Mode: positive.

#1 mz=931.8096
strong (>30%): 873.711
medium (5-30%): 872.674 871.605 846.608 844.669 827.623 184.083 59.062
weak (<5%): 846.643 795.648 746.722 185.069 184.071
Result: Ion formula C57H107N2O7+; adduct and structure open. This ion alone may not settle the call. tR 576 s.

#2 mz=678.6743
strong (>30%): 643.639 [C44H83O2+ loss of H2O + NH3]
medium (5-30%): 678.672 [C44H88NO3+ (precursor)] 660.665 [C44H86NO2+ loss of H2O] 642.639 641.630 362.360
weak (<5%): 661.642 395.348 363.361 361.353 360.354 292.299
Result: A weak lead: Cer 44:1;O2, C44H87NO3, [M+H]+. (p = 0.65). tR 557 s.

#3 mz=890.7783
strong (>30%): 873.756 [C55H101O7+ loss of NH3] 617.516 [C39H69O5+] 591.498 [C37H67O5+] 577.521 [C37H69O4+]
medium (5-30%): 803.554 619.532 [C39H71O5+] 603.531 [C39H71O4+] 593.517 589.482 [C37H65O5+] 575.509 571.468 545.454 [C35H61O4+]
weak (<5%): 832.667 705.677 647.494 623.504 593.483 573.450
Result: Tentative composition C55H104NO7+. tR 573 s.

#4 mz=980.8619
strong (>30%): 945.828 [C63H109O5+ loss of H2O + NH3] 945.784 851.722 102.128 [C6H16N+]
medium (5-30%): 895.670 184.072 [C9H12O4+•] 177.141
Result: Tentative composition C63H114NO6+. (p = 0.66). tR 606 s.

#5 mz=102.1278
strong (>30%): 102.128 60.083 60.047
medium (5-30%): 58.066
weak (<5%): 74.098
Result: Tentative composition C6H16N+. Some main peaks are unassigned, so the spectrum may be mixed. tR 551 s.

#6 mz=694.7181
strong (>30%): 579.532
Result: Likely inorganic or metal-containing ion. (p = 0.80). tR 562 s.

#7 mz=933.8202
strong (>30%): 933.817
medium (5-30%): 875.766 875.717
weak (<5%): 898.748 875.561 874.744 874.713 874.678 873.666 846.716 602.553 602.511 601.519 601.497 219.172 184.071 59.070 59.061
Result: Tentative composition C57H109N2O7+. This ion alone may not settle the call. tR 567 s.

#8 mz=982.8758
strong (>30%): 982.865
medium (5-30%): 102.128
weak (<5%): 599.498 [C39H67O4+] 184.073 100.113
Result: Tentative composition C63H116NO6+. A better scan would help confirm this. (p = 0.67). tR 617 s.

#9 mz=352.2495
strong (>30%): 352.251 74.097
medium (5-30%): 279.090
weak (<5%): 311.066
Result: Fragments with one fitting formula: 74.097 C4H12N+. Candidate ion formulas, none certain: C20H34NO4+ 0.25. tR 574 s.

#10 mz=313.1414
strong (>30%): 205.085 [C12H13O3+ loss of C7H8O] 149.023 [C8H5O3+ loss of C11H16O] 91.054 [C7H7+]
medium (5-30%): 295.225 179.142 121.029
weak (<5%): 296.193 175.111 84.084 81.069 71.089
Result: Likely Benzyl butyl phthalate, CCCCOC(=O)c1ccccc1C(=O)OCc1ccccc1 or a close isomer (C19H20O4, [M+H]+). Likely class: Benzene and substituted derivatives. (p = 0.80). tR 551 s.
Candidates for C19H20O4 [M+H]+, with the chance of each: Benzyl butyl phthalate, CCCCOC(=O)c1ccccc1C(=O)OCc1ccccc1 (0.44); other (0.56)

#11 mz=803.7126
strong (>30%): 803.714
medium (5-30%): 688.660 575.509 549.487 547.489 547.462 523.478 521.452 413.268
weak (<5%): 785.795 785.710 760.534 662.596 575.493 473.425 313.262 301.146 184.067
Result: Tentative composition C51H95O6+. tR 607 s.

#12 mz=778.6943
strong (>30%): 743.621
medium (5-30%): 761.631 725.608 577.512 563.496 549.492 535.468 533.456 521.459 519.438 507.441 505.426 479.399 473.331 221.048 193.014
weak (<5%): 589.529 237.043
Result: Ion formula C48H92NO6+; adduct and structure open. tR 585 s.

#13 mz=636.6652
strong (>30%): 636.666 [C42H86NO2+ (precursor)]
medium (5-30%): 618.653 [C42H84NO+ loss of H2O] 368.389 [C24H50NO+] 268.300 [C18H38N+]
weak (<5%): 286.312
Result: [M+H]+ of C42H85NO2; a weak lead is N-[(2S,3R)-3-hydroxyoctadecan-2-yl]tetracosanamide, CCCCCCCCCCCCCCCCCCCCCCCC(=O)NC(C)C(O)CCCCCCCCCCCCCCC or something close to it. (p = 0.53). tR 559 s.
Candidates for C42H85NO2 [M+H]+, with the chance of each: N-[(2S,3R)-3-hydroxyoctadecan-2-yl]tetracosanamide, CCCCCCCCCCCCCCCCCCCCCCCC(=O)NC(C)C(O)CCCCCCCCCCCCCCC (0.53); N-(1-hydroxyoctadecan-2-yl)tetracosanamide, CCCCCCCCCCCCCCCCCCCCCCCC(=O)NC(CO)CCCCCCCCCCCCCCCC (0.05); other (0.42)

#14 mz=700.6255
strong (>30%): 700.623 [C42H86NO4S+ (precursor)] 683.600 [C42H83O4S+ loss of NH3] 413.307
medium (5-30%): 143.015 [C6H7O2S+]
weak (<5%): 508.572 115.021
Result: [M+NH4]+ of C42H82O4S; a weak lead is octadecyl 3-(3-octadecoxy-3-oxopropyl)sulfanylpropanoate, CCCCCCCCCCCCCCCCCCOC(=O)CCSCCC(=O)OCCCCCCCCCCCCCCCCCC or something close to it. (p = 0.52). tR 600 s.
Candidates for C42H82O4S [M+NH4]+, with the chance of each: octadecyl 3-(3-octadecoxy-3-oxopropyl)sulfanylpropanoate, CCCCCCCCCCCCCCCCCCOC(=O)CCSCCC(=O)OCCCCCCCCCCCCCCCCCC (0.52); CC(C)CCCCCCCCCCCCCCCOC(=O)CCSCCC(=O)OCCCCCCCCCCCCCCCC(C)C (0.11); other (0.37)

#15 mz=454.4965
strong (>30%): 300.327 [C19H42NO+ loss of C11H22]
medium (5-30%): 454.499 [C30H64NO+ (precursor)] 413.268
weak (<5%): 339.291
Result: Tentative composition C30H64NO+. A better scan would help confirm this. (p = 0.85). tR 602 s.

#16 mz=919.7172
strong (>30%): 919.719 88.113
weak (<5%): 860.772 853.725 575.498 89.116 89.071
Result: Tentative composition C57H100KO6+. This ion alone may not settle the call. tR 619 s.

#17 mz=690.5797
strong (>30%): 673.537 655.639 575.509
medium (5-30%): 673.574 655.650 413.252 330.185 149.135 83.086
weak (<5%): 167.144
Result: Likely inorganic or metal-containing ion. (p = 0.65). tR 572 s.

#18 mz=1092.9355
strong (>30%): 1092.939 [C66H126NO10+ (precursor)] 1074.930 [C66H124NO9+ loss of H2O]
medium (5-30%): 648.627 [C42H82NO3+] 630.618 [C42H80NO2+]
weak (<5%): 264.268
Result: Ion C66H126NO10+, likely [M+H]+ of C66H125NO10; structure open. Likely class: Sphingolipids. (p = 0.99). tR 601 s.
Candidates for C66H125NO10 [M+H]+, with the chance of each: CCCCCCC=CCCCCCCCCCC(=O)OC1C(OCC(NC(=O)C(O)CCCCCCCCCCCCCCCCCCCCCC)C(O)C=CCCCCCCCCCCCCC)OC(CO)C(O)C1O (0.15); other (0.85)

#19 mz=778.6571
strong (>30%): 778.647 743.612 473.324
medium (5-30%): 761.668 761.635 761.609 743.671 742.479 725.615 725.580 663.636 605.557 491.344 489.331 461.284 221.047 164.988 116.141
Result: Tentative composition C47H88NO7+. This spectrum alone may not be enough to confirm it. tR 547 s.

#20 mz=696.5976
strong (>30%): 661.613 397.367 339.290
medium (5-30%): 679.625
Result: Tentative composition C45H78NO4+. A better scan would help confirm this. tR 557 s.

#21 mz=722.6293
strong (>30%): 722.628 [C44H84NO6+ (precursor)]
medium (5-30%): 705.482 603.530 [C39H71O4+ loss of C5H13NO2] 425.360 [C26H49O4+] 423.345 [C26H47O4+] 421.331 [C26H45O4+] 59.064
weak (<5%): 687.608 663.447 646.639 617.546 [C40H73O4+ loss of C4H11NO2] 607.548 607.391 603.587 603.557 549.489 [C35H65O4+ loss of C9H19NO2] 398.275 313.271 [C19H37O3+]
Result: Ion C44H84NO6+, likely [M+NH4]+ of C44H80O6; structure open. Likely class: Glycerolipids. A better scan would help confirm this. (p = 0.92). tR 547 s.

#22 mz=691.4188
strong (>30%): 413.265 [C24H38NaO4+]
medium (5-30%): 691.416 [C40H60NaO8+ (precursor)] 301.142
Result: Tentative composition C40H60NaO8+. (p = 0.85). tR 572 s.

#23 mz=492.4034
strong (>30%): 492.406 [C30H54NO4+ (precursor)] 102.128
medium (5-30%): 475.302 419.228 149.022 [C8H5O3+]
weak (<5%): 475.485 474.208 391.282 88.121
Result: Tentative composition C30H54NO4+. (p = 0.81). tR 552 s.

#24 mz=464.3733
strong (>30%): 464.372 [C28H50NO4+ (precursor)] 74.097 [C4H12N+]
medium (5-30%): 405.228 88.113 [C5H14N+]
Result: Tentative composition C28H50NO4+. (p = 0.85). tR 577 s.

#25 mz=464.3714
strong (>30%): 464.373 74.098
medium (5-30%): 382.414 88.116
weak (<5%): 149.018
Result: Tentative composition C28H50NO4+. A better scan would help confirm this. tR 552 s.

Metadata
Sample metadata: run type: pooled QC
Dataset: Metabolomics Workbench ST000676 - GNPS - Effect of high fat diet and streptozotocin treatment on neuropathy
